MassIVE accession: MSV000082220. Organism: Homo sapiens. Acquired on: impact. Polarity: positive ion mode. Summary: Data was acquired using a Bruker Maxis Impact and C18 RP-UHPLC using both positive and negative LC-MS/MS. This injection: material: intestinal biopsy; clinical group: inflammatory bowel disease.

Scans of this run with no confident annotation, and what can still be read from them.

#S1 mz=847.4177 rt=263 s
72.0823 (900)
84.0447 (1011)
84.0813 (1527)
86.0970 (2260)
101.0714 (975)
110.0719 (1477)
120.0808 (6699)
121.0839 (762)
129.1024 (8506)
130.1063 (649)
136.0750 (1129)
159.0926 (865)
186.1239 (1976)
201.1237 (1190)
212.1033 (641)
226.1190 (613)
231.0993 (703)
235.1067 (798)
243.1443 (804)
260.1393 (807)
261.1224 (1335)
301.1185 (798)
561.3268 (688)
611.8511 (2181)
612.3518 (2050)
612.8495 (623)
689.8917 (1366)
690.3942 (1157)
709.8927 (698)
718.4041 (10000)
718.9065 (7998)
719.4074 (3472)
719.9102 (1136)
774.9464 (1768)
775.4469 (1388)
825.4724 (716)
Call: Low-mass fragments fit 129.1024 C6H13N2O+, 120.0808 C8H10N+, 86.0970 C5H12N+. Often a marker: 120.0808 (phenylalanine immonium), 86.0970 (leucine or isoleucine immonium); isomers are possible.

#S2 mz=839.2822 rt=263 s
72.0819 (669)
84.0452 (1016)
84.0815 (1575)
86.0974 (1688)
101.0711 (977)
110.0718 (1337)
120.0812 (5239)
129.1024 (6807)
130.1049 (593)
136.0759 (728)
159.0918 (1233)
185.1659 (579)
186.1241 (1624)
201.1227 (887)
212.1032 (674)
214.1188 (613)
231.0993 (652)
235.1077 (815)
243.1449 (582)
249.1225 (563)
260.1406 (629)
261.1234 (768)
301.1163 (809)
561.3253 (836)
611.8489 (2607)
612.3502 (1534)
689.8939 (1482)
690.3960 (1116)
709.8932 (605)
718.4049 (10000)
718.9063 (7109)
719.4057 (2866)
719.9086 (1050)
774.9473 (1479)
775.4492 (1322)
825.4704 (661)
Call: Low-mass fragments fit 129.1024 C6H13N2O+, 120.0812 C8H10N+, 110.0718 C5H8N3+. Often a marker: 120.0812 (phenylalanine immonium); isomers are possible.

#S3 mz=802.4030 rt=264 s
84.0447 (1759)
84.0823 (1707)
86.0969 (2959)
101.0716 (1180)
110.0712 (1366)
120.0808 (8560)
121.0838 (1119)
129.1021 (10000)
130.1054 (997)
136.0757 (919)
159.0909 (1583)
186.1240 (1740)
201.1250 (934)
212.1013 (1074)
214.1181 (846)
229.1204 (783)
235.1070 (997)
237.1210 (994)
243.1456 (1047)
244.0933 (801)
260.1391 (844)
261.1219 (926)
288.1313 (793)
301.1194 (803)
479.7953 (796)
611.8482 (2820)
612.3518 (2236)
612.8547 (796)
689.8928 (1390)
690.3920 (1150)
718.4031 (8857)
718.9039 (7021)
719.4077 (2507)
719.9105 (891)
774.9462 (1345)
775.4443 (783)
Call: Low-mass fragments fit 129.1021 C6H13N2O+, 120.0808 C8H10N+, 86.0969 C5H12N+. Often a marker: 120.0808 (phenylalanine immonium), 86.0969 (leucine or isoleucine immonium); isomers are possible.

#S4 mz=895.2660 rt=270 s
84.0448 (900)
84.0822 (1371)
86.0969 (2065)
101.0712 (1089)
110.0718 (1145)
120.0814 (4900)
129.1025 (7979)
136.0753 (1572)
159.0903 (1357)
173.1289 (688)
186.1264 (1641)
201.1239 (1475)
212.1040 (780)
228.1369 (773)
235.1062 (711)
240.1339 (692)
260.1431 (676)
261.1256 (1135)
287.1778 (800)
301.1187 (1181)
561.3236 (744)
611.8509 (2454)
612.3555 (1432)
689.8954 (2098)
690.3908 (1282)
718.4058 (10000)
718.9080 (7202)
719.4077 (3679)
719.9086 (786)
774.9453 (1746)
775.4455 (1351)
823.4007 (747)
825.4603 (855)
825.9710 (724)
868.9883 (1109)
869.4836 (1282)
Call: Low-mass fragments fit 129.1025 C6H13N2O+, 120.0814 C8H10N+, 86.0969 C5H12N+. Often a marker: 120.0814 (phenylalanine immonium), 86.0969 (leucine or isoleucine immonium); isomers are possible.

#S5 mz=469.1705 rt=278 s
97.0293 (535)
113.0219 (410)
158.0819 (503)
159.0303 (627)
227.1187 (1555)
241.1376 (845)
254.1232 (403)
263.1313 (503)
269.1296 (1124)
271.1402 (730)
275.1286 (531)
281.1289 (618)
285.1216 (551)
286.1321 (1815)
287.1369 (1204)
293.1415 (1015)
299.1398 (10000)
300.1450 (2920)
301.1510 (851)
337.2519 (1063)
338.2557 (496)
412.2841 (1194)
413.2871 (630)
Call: Tentative composition C24H26FN4O3S+. Confidence 0.58.

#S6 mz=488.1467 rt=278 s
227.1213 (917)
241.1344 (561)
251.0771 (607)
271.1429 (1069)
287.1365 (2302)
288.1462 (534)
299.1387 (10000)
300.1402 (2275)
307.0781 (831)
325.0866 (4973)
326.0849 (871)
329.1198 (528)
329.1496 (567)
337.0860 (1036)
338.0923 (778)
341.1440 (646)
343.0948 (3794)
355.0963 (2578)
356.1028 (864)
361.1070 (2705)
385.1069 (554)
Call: Ranked ion formulas (unconfirmed): C21H27N3NaO7S+, score 0.16.

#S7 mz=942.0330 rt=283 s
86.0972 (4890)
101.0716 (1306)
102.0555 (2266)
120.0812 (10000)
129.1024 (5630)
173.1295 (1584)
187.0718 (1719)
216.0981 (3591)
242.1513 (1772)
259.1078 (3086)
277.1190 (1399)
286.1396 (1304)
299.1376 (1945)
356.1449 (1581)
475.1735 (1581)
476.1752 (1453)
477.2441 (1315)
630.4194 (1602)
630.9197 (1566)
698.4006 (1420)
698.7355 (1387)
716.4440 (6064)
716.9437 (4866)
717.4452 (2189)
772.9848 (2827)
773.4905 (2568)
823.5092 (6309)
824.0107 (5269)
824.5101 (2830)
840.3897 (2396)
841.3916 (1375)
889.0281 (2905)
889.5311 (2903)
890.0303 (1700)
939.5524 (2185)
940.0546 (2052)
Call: Low-mass fragments fit 129.1024 C6H13N2O+, 120.0812 C8H10N+, 86.0972 C5H12N+. Often a marker: 120.0812 (phenylalanine immonium), 86.0972 (leucine or isoleucine immonium); isomers are possible.

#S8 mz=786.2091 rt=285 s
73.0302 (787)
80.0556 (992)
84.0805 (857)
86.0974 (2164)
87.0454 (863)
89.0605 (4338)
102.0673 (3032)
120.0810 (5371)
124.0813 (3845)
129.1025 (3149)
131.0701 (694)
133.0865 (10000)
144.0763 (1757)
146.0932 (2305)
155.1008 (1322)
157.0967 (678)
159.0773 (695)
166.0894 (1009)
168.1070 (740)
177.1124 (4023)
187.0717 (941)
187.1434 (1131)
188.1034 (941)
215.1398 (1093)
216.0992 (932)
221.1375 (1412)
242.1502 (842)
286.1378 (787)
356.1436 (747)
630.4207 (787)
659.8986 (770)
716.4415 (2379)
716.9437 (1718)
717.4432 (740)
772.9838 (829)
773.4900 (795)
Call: Low-mass fragments fit 133.0865 C6H13O3+, 129.1025 C6H13N2O+, 120.0810 C8H10N+. Often a marker: 133.0865 (polyethylene glycol unit), 120.0810 (phenylalanine immonium); isomers are possible.

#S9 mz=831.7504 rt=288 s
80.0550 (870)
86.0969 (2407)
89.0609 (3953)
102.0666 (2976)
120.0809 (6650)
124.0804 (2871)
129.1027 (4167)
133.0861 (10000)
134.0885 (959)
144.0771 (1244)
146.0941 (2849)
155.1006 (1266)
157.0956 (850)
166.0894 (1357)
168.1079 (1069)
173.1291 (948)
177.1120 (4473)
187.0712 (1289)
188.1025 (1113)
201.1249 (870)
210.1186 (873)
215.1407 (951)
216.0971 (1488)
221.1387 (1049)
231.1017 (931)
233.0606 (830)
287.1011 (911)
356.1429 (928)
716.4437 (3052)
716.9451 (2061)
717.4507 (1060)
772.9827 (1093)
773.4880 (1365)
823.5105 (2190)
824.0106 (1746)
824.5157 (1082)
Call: Low-mass fragments fit 133.0861 C6H13O3+, 129.1027 C6H13N2O+, 120.0809 C8H10N+. Often a marker: 133.0861 (polyethylene glycol unit), 120.0809 (phenylalanine immonium); isomers are possible.

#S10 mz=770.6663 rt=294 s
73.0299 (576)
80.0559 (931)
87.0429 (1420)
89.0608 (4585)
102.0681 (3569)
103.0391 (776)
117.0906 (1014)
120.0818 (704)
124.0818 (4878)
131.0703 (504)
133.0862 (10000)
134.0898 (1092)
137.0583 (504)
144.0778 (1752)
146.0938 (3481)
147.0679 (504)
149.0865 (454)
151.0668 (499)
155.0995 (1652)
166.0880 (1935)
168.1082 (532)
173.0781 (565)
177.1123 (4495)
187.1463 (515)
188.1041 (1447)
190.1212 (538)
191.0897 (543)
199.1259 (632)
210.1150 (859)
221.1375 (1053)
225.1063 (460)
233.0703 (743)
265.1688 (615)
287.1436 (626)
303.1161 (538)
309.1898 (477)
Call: Low-mass fragments fit 133.0862 C6H13O3+, 131.0703 C6H11O3+, 103.0391 C4H7O3+. Often a marker: 133.0862 (polyethylene glycol unit); isomers are possible.

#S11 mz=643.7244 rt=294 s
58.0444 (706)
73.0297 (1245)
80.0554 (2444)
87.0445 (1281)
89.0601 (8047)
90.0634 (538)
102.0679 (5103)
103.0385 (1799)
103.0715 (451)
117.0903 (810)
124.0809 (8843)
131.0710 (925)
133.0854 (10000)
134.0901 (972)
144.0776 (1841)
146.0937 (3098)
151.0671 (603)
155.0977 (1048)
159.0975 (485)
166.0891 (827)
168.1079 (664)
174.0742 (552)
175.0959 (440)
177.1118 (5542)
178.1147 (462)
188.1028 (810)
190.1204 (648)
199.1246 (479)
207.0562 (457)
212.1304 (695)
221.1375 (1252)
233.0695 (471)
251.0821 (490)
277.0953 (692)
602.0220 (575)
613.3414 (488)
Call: Low-mass fragments fit 131.0710 C6H11O3+, 89.0601 C4H9O2+, 87.0445 C4H7O2+. Often a marker: 89.0601 (polyethylene glycol unit); isomers are possible.

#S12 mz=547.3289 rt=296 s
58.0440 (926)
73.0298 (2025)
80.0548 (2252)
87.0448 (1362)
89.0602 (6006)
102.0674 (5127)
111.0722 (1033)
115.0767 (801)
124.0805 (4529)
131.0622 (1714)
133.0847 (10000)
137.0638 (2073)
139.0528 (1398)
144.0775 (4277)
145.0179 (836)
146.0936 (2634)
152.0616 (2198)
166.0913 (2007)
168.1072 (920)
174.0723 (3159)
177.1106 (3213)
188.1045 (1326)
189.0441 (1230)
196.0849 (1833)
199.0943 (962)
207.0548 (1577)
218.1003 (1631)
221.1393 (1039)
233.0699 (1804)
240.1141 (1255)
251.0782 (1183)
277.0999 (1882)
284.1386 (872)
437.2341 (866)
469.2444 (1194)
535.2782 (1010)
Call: Low-mass fragments fit 89.0602 C4H9O2+, 87.0448 C4H7O2+. Often a marker: 89.0602 (polyethylene glycol unit); isomers are possible.

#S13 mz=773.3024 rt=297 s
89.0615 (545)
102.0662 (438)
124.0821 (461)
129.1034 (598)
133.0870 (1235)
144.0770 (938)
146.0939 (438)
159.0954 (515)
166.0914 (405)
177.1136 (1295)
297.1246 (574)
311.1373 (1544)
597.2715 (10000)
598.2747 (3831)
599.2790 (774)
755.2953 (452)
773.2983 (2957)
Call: Precursor loses C6H8O6 to 597.2715. Low-mass fragments fit 144.0770 C5H10N3O2+.

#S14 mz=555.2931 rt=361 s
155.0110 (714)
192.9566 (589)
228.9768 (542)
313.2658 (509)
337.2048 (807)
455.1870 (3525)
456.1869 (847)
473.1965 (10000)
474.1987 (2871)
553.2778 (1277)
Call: Tentative composition C25H48O11P+. This scan alone may not settle the call. Some main peaks are unassigned, so the spectrum may be mixed.

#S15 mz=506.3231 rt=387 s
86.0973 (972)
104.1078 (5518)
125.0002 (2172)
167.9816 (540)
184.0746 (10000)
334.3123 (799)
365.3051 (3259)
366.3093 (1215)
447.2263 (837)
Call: Precursor loses C2H8NO4P to 365.3051. Composition C25H49NO7P+; not identified further.

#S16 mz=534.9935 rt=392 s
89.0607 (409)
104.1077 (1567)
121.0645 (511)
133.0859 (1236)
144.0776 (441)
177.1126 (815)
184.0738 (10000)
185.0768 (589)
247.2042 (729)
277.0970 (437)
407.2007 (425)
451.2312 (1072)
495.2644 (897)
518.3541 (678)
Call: Low-mass fragments fit 133.0859 C6H13O3+, 104.1077 C5H14NO+. Often a marker: 104.1077 (choline); isomers are possible.

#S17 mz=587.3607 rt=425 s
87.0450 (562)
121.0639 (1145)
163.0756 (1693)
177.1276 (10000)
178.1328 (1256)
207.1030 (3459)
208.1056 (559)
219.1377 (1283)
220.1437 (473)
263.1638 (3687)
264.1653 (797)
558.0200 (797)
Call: Tentative composition C34H51O8+. This ion alone may not settle the call. Confidence 0.74.
